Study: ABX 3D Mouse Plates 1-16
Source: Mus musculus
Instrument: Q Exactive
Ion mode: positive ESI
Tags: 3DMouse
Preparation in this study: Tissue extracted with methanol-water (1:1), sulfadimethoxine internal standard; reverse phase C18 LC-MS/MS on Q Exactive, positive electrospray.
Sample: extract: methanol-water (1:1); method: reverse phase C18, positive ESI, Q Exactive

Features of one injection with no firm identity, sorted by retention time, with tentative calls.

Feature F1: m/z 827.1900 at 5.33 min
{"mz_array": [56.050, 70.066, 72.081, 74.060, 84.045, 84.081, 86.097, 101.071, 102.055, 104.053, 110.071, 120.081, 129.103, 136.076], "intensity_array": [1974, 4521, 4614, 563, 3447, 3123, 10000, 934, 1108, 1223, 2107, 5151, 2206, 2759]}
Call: Low-mass fragments fit 136.076 C8H10NO+, 120.081 C8H10N+, 110.071 C5H8N3+, 102.055 C4H8NO2+, 101.071 C4H9N2O+, 86.097 C5H12N+, 84.081 C5H10N+, 84.045 C4H6NO+, 74.060 C3H8NO+, 72.081 C4H10N+, 70.066 C4H8N+, 56.050 C3H6N+. Possible markers: 136.076 (tyrosine immonium), 120.081 (phenylalanine immonium), 110.071 (histidine immonium). No confident formula. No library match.

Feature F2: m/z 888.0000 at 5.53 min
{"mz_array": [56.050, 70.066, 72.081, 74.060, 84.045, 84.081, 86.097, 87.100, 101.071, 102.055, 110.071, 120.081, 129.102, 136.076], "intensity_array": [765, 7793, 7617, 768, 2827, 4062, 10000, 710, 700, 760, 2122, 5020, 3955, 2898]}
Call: Low-mass fragments fit 136.076 C8H10NO+, 120.081 C8H10N+, 110.071 C5H8N3+, 102.055 C4H8NO2+, 101.071 C4H9N2O+, 86.097 C5H12N+, 84.081 C5H10N+, 84.045 C4H6NO+, 74.060 C3H8NO+, 72.081 C4H10N+, 70.066 C4H8N+, 56.050 C3H6N+. Possible markers: 136.076 (tyrosine immonium), 120.081 (phenylalanine immonium), 110.071 (histidine immonium). No confident formula. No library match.

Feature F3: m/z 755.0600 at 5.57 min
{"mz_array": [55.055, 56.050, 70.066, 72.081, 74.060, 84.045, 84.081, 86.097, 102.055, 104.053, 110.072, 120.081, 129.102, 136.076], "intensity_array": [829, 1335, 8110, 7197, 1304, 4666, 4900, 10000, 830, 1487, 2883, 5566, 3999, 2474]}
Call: Low-mass fragments fit 136.076 C8H10NO+, 120.081 C8H10N+, 110.072 C5H8N3+, 102.055 C4H8NO2+, 86.097 C5H12N+, 84.081 C5H10N+, 84.045 C4H6NO+, 74.060 C3H8NO+, 72.081 C4H10N+, 70.066 C4H8N+, 56.050 C3H6N+, 55.055 C4H7+. Possible markers: 136.076 (tyrosine immonium), 120.081 (phenylalanine immonium), 110.072 (histidine immonium). No confident formula. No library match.

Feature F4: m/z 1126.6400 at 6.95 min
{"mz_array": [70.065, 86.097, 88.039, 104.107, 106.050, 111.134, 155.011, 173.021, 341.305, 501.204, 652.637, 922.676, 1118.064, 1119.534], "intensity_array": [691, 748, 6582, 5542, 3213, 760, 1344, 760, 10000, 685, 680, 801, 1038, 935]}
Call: Low-mass fragments fit 106.050 C3H8NO3+, 104.107 C5H14NO+, 88.039 C3H6NO2+, 86.097 C5H12N+, 70.065 C4H8N+. Possible markers: 104.107 (choline). No confident formula. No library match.

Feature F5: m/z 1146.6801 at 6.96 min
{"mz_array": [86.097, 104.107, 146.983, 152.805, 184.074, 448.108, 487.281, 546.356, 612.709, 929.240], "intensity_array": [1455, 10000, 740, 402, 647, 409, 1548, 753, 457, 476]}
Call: Low-mass fragments fit 104.107 C5H14NO+, 86.097 C5H12N+. Possible markers: 104.107 (choline). No confident formula. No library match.

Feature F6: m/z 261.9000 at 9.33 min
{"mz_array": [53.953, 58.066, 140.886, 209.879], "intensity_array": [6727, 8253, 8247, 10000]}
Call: Reads as inorganic or metal-containing ion.
